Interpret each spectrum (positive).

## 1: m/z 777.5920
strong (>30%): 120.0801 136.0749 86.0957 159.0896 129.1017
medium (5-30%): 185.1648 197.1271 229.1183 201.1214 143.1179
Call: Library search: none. Formula: undetermined. Small ions: 143.1179 C7H15N2O+, 129.1017 C6H13N2O+, 120.0801 C8H10N+, 86.0957 C5H12N+. Often a marker: 120.0801 (phenylalanine immonium), 86.0957 (leucine or isoleucine immonium); isomers are possible. Retention 5.2 min.

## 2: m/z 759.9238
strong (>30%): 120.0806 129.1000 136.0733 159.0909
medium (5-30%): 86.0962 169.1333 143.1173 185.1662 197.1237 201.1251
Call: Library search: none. Formula: undetermined. Small ions: 169.1333 C9H17N2O+, 159.0909 C10H11N2+, 143.1173 C7H15N2O+, 120.0806 C8H10N+, 86.0962 C5H12N+. Often a marker: 159.0909 (tryptophan immonium), 120.0806 (phenylalanine immonium), 86.0962 (leucine or isoleucine immonium); isomers are possible. Retention 5.2 min.

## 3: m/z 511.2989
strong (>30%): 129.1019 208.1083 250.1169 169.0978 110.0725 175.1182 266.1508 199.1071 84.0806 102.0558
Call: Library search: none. Formula: undetermined. Small ions: 129.1019 C6H13N2O+, 84.0806 C5H10N+. Often a marker: 84.0806 (lysine or pipecolate immonium); isomers are possible. Retention 3.1 min.

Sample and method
Sample origin: Mus musculus
MS platform: maXis
Run details: material: liver; treatment: antibiotics and bile acid gavage
Dataset: Antibiotic Mice Liver data
